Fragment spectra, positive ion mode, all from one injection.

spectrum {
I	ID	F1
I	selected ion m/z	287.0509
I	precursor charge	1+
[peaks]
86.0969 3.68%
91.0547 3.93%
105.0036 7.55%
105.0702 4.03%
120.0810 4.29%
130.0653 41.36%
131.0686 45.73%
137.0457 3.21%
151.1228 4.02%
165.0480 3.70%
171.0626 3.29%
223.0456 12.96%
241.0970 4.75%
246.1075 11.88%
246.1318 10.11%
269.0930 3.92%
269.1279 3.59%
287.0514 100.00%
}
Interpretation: Candidate ion formulas, none certain: C8H11ClF3N4O2+ (score 0.87, explains 63%). Top candidate: [M+H]+ of C8H10ClF3N4O2. Assuming C8H11ClF3N4O2+: main product ions: 171.0626 C6H10F3O2+, 137.0457 C5H5N4O+. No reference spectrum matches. Retention 252 s.

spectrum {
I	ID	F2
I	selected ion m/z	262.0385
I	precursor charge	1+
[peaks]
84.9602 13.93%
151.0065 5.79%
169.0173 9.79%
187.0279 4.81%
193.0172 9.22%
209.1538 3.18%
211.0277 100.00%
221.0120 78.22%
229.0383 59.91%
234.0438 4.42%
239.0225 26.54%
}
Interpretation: Likely metal adduct ion. Confidence 0.81. Retention 252 s.

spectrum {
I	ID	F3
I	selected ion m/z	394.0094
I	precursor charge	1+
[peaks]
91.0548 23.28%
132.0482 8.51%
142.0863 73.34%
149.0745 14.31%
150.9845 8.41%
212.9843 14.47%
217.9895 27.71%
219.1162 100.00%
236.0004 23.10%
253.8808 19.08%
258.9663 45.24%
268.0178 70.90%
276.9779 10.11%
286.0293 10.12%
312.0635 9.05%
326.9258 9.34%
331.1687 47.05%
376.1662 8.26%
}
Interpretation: By mass alone: 142.0863 C7H12NO2+, 91.0548 C7H7+. No formula scored well. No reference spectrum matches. Retention 254 s.

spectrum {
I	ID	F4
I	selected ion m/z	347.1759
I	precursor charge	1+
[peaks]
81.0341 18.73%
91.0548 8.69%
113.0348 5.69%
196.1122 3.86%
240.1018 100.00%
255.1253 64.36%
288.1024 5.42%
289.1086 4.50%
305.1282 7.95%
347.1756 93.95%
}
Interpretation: Ion formula probably C22H23N2O2+. Confidence 0.56. Retention 256 s.
Annotated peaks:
  81.0341 C5H5O+
  91.0548 C7H7+
  113.0348 C4H5N2O2+
  240.1018 C15H14NO2+
  255.1253 C16H17NO2+•
  288.1024 C19H14NO2+ (loss of C3H9N)
  305.1282 C19H17N2O2+ (loss of C3H6)
  347.1756 C22H23N2O2+ (precursor)

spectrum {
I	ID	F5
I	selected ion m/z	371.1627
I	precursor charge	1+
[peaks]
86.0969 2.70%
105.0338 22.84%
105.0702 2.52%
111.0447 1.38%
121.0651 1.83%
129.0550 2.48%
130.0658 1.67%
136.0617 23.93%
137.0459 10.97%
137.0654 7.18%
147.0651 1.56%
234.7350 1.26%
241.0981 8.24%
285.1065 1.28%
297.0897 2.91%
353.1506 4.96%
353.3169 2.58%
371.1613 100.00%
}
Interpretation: By mass alone: 130.0658 C9H8N+, 129.0550 C6H9O3+, 121.0651 C8H9O+, 111.0447 C6H7O2+, 105.0702 C8H9+, 86.0969 C5H12N+. No formula scored well. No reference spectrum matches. Retention 257 s.

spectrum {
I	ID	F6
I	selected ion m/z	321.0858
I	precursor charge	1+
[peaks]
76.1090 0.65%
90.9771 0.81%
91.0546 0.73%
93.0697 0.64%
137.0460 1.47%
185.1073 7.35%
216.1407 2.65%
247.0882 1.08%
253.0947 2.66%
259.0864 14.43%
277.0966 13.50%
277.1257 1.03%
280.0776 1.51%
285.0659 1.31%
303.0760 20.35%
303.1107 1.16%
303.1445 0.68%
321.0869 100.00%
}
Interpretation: Precursor loses H2O to 303.0760, CO2 to 277.0966. Candidate ion formulas, none certain: C18H13N2O4+ (score 0.38, explains 59%). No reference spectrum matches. Retention 257 s.

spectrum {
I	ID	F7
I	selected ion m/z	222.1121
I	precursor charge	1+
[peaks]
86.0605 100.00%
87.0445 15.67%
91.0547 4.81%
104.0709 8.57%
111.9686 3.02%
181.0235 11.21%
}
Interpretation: [M+H]+ of C12H15NO3, probably 4-[(2-phenylacetyl)amino]butanoic acid, O=C(O)CCCNC(=O)Cc1ccccc1. Likely class: Carboxylic acids and derivatives. Confidence 0.72. Retention 258 s.
Annotated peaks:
  86.0605 C4H8NO+
  87.0445 C4H7O2+
  91.0547 C7H7+ benzyl/tropylium
  104.0709 C4H10NO2+
Chance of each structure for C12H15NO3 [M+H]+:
  4-[(2-phenylacetyl)amino]butanoic acid, O=C(O)CCCNC(=O)Cc1ccccc1, p=0.72
  other, p=0.28

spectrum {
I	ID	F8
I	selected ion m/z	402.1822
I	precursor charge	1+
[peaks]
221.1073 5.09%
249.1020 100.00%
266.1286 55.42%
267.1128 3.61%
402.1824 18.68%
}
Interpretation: Candidate ion formulas, none certain: C24H24N3O3+ (score 0.42, explains 100%). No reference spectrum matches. Retention 259 s.

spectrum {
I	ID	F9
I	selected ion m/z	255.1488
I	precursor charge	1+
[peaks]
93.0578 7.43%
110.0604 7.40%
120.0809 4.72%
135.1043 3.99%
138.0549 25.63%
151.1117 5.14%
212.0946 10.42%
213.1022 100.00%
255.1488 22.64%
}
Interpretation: Likely formula C16H18N2O ([M+H]+, ion C16H19N2O+). Confidence 0.76. Retention 260 s.
Annotated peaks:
  110.0604 C6H8NO+
  120.0809 C8H10N+
  151.1117 C10H15O+
  212.0946 C13H12N2O+•
  213.1022 C13H13N2O+ (loss of C3H6)
  255.1488 C16H19N2O+ (precursor)

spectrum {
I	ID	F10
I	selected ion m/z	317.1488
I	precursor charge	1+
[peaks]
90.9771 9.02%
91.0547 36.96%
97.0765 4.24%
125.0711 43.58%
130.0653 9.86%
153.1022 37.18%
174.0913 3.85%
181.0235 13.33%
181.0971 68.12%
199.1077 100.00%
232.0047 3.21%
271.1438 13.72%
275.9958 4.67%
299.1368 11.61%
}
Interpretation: Likely formula C17H20N2O4 ([M+H]+, ion C17H21N2O4+). Likely class: Carboxylic acids and derivatives. Confidence 0.89. Retention 261 s.
Annotated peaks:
  91.0547 C7H7+
  97.0765 C5H9N2+
  125.0711 C6H9N2O+
  130.0653 C9H8N+
  153.1022 C8H13N2O+
  181.0235 C7H5N2O4+
  181.0971 C9H13N2O2+
  199.1077 C9H15N2O3+
  271.1438 C16H19N2O2+ (loss of CH2O2)

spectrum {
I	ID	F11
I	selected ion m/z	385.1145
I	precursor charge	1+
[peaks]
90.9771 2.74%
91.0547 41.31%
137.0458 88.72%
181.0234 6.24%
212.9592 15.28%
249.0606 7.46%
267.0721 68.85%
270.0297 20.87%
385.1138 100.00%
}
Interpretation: By mass alone: 137.0458 C5H5N4O+, 91.0547 C7H7+. No formula scored well. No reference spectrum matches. Retention 261 s.

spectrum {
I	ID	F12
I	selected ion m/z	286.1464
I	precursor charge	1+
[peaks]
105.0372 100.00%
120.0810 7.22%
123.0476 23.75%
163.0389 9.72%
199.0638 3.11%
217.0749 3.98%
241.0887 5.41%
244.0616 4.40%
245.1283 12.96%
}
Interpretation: Ion formula probably C14H24NO3S+. Confidence 0.53. Retention 262 s.
Annotated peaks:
  105.0372 C4H9OS+
  120.0810 C8H10N+
  123.0476 C4H11O2S+
  241.0887 C12H17O3S+ (loss of C2H7N)

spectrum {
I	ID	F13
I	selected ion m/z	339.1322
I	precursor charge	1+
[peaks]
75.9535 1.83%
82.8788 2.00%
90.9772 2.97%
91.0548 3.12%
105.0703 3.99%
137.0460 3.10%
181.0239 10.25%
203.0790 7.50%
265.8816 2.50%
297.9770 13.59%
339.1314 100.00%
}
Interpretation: Composition C17H20N2NaO4+; not identified further. This ion alone may not settle the call. Retention 263 s.

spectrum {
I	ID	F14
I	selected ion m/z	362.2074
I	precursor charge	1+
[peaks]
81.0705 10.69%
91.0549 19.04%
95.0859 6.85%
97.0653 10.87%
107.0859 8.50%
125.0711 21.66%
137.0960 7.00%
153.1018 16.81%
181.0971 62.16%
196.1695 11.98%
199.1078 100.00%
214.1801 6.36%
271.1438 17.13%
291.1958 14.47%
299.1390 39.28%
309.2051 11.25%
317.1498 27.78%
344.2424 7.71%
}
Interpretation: Precursor loses C2H7N to 317.1498, C3H9NO2 to 271.1438. By mass alone: 125.0711 C6H9N2O+, 107.0859 C8H11+, 97.0653 C6H9O+, 95.0859 C7H11+, 91.0549 C7H7+, 81.0705 C6H9+. Candidate ion formulas, none certain: C19H28N3O4+ (score 0.50, explains 97%). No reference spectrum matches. Retention 264 s.

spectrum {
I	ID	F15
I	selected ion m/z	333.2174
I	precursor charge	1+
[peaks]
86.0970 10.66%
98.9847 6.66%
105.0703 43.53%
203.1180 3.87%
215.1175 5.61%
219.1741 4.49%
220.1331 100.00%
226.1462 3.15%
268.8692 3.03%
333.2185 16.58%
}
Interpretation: Ion formula probably C19H29N2O3+. Confidence 0.55. Retention 265 s.
Annotated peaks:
  86.0970 C5H12N+
  105.0703 C8H9+
  215.1175 C13H15N2O+
  219.1741 C15H23O+
  220.1331 C13H18NO2+
  333.2185 C19H29N2O3+ (precursor)

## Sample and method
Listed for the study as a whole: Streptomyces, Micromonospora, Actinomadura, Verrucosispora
Instrument: Q Exactive
Run details: strain: PTE-030; method: Q Exactive, C18, positive mode; material: bacterial culture crude extract; time: 7 days; extract: ethyl acetate; medium: medium A1
Project: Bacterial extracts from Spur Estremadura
